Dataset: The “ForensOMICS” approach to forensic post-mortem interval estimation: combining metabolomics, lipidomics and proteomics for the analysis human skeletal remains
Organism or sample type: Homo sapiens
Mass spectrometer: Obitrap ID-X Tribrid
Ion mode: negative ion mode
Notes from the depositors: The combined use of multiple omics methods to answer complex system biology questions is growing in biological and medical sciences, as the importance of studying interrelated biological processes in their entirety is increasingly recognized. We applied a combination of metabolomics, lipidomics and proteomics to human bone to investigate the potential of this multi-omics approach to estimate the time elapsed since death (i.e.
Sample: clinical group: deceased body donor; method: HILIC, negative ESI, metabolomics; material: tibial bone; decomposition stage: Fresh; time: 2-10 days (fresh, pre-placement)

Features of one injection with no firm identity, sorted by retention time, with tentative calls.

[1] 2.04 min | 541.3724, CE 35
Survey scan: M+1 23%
541.373 100 C30H53O8- (precursor)
297.242 78 C18H33O3-
473.281 65
125.096 48 C8H13O-
187.097 13 C9H15O4-
122.116 11
243.262 10
89.956 10
127.967 9
Identity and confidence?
Ion C30H53O8-, likely [M-H]- of C30H54O8; structure open. A better scan would help confirm this.

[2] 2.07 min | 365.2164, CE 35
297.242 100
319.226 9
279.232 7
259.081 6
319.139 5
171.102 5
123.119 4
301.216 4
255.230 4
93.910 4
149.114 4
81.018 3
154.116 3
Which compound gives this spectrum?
Formula candidates: C21H33O3S- 0.13. The spectrum may be mixed.

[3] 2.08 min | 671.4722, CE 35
339.198 100
295.226 18 C18H31O3-
297.242 16 C18H33O3-
281.009 7
585.229 6
Which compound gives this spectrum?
Ion C37H67O10-, likely [M+HCOO]- of C36H66O8; structure open. Another ion of the same compound would help confirm this.

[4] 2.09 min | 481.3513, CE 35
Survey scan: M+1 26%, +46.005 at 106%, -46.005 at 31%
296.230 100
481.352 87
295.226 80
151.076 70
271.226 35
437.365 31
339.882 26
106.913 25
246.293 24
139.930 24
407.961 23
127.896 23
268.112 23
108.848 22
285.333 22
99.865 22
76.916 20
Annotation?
Ion formula C28H49O6-; adduct and structure open. A better scan would help confirm this. Some main peaks are unassigned, so the spectrum may be mixed.

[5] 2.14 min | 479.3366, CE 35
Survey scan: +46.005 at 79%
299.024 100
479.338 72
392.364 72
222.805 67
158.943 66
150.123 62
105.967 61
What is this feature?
Ion formula C28H47O6-; adduct and structure open. A better scan would help confirm this. Some main peaks are unassigned, so the spectrum may be mixed.

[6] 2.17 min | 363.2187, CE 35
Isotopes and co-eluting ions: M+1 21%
255.232 100 C16H31O2-
295.226 74 C18H31O3- (loss of H4O2S)
363.219 67 C18H35O5S- (precursor)
158.977 16
71.050 9 C4H7O-
291.703 8
218.097 8
246.131 8
What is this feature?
Ion formula probably C18H35O5S-. A better scan would help confirm this.
Possible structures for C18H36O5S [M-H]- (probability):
  2-hexadecanoyloxyethanesulfonic acid, CCCCCCCCCCCCCCCC(=O)OCCS(=O)(=O)O, p=22%
  1-hydroxyethylsulfonyl hexadecanoate, CCCCCCCCCCCCCCCC(=O)OS(=O)(=O)C(C)O, p=4%
  something else, p=74%

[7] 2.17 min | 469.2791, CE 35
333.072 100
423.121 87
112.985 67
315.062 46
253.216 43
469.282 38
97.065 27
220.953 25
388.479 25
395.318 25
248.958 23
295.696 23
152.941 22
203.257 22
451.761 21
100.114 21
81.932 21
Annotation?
Ion formula probably C23H40F3O6-. Another ion of the same compound would help confirm this. Some main peaks are unassigned, so the spectrum may be mixed.

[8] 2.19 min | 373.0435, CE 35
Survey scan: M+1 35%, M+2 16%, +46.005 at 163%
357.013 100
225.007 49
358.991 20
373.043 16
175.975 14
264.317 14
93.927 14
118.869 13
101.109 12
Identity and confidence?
Formula candidates: C16H13N4O3S2- 0.17.

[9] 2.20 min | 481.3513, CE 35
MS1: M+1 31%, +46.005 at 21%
151.076 100 C9H11O2-
419.351 34 C27H47O3- (loss of CH2O3)
437.361 23 C27H49O4- (loss of CO2)
136.052 21
123.081 19 C8H11O-
481.352 6 C28H49O6- (precursor)
109.029 4
113.060 4
137.990 4
150.031 4
169.086 3
424.115 3
237.968 3
334.330 3
What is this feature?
Ion C28H49O6-, likely [M-H]- of C28H50O6; structure open.

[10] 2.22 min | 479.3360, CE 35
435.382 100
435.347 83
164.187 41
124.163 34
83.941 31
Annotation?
Ion formula C28H47O6-; adduct and structure open. Another ion of the same compound would help confirm this. Some main peaks are unassigned, so the spectrum may be mixed. The spectrum may be mixed.

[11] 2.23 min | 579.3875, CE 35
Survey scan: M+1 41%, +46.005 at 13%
579.388 100 C33H55O8- (precursor)
281.247 59 C18H33O2-
197.117 25 C11H17O3-
223.007 11
297.133 11 C15H21O6-
112.985 10
337.773 10
171.131 9
241.107 9 C12H17O5-
268.797 8
466.739 8
430.373 8
Best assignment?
Ion formula probably C33H55O8-. A better scan would help confirm this.

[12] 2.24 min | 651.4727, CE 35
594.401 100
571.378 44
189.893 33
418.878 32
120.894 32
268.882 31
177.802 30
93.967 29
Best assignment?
Ion formula probably C33H68N2O8P-. A better scan would help confirm this. The spectrum may be mixed.

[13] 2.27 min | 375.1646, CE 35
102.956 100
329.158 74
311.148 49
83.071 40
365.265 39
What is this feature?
Ion formula probably C17H27O9-. A better scan would help confirm this. The spectrum may be mixed.

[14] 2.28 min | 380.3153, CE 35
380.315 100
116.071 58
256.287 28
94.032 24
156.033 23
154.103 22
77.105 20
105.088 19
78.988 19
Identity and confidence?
Ion formula C23H42NO3-; adduct and structure open. A better scan would help confirm this. The spectrum may be mixed.

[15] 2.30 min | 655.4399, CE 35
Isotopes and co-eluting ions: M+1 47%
655.441 100 C36H63O10- (precursor)
255.232 22 C16H31O2-
111.081 21 C7H11O-
125.097 16 C8H13O-
173.081 11 C8H13O4-
187.096 8 C9H15O4-
247.118 6 C11H19O6-
417.210 5 C20H33O9-
190.807 4
609.411 4
323.260 4 C20H35O3-
140.952 4
345.119 4 C15H21O9-
Best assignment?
Ion formula probably C36H63O10-.

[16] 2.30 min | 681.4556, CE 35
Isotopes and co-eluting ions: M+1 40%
681.455 100 C38H65O10- (precursor)
187.096 20 C9H15O4-
125.096 18 C8H13O-
281.247 16 C18H33O2-
173.081 14 C8H13O4-
417.211 13 C20H33O9-
243.123 10 C12H19O5-
111.081 8 C7H11O-
525.380 6 C30H53O7-
640.107 6
626.244 6
255.232 6 C16H31O2-
596.884 6
84.868 6
201.112 5 C10H17O4-
149.831 5
Identity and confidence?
Ion formula probably C38H65O10-.

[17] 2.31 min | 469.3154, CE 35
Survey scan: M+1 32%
113.024 100 C5H5O3-
69.034 74 C4H5O-
281.247 27 C18H33O2-
469.314 20 C26H45O7- (precursor)
423.121 18
333.072 14
112.985 14
131.034 10 C5H7O4-
315.062 9
397.670 9
346.788 7
282.113 7
137.023 7 C7H5O3-
67.963 7
187.135 7 C10H19O3-
118.933 7
207.828 7
Which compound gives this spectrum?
Ion formula probably C26H45O7-.

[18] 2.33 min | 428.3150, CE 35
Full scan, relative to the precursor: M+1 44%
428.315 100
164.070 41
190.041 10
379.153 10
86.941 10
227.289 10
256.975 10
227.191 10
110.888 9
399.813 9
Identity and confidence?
Ion formula C27H42NO3-; adduct and structure open. A better scan would help confirm this.

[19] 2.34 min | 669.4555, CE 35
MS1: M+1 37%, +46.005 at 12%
669.456 100 C37H65O10- (precursor)
255.232 26 C16H31O2-
125.096 26 C8H13O-
187.096 23 C9H15O4-
499.363 8 C28H51O7-
261.133 7 C12H21O6-
431.227 6 C21H35O9-
243.122 6 C12H19O5-
515.357 3 C28H51O8-
97.065 3 C6H9O-
520.669 2
147.152 2
253.733 2
232.169 2
274.936 2
351.719 2
207.809 2
Which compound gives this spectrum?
Ion formula probably C37H65O10-.

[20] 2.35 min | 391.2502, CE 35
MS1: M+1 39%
283.263 100 C18H35O2-
391.251 64 C20H39O5S- (precursor)
186.928 16
254.915 11
186.937 4
239.147 4
212.109 4
86.047 3
What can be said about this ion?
Ion C20H39O5S-, likely [M-H]- of C20H40O5S; structure open.
Possible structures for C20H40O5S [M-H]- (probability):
  2-octadecanoyloxyethanesulfonic acid, CCCCCCCCCCCCCCCCCC(=O)OCCS(=O)(=O)O, p=31%
  something else, p=69%

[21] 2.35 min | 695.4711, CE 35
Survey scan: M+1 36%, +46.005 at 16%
695.470 100 C39H67O10- (precursor)
125.096 22 C8H13O-
281.246 18 C18H33O2-
187.096 18 C9H15O4-
431.225 8 C21H35O9-
525.378 6 C30H53O7-
255.231 6 C16H31O2-
541.371 4 C30H53O8-
261.134 4 C12H21O6-
171.102 3 C9H15O3-
672.713 2
224.913 2
318.856 2
287.147 2 C14H23O6-
385.158 2
104.001 2
205.005 2
159.124 2
462.346 2
214.139 2
243.123 2 C12H19O5-
130.903 2
What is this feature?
Ion formula probably C39H67O10-. Likely class: Glycerolipids.

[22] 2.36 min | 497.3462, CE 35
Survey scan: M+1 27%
253.216 100 C16H29O2-
497.347 76 C28H49O7- (precursor)
125.096 71 C8H13O-
187.096 41 C9H15O4-
261.133 25 C12H21O6-
243.122 18 C12H19O5-
97.065 4 C6H9O-
357.384 3
138.949 3
239.280 3
106.939 3
169.087 3
133.106 2
Identity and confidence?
Ion formula probably C28H49O7-.
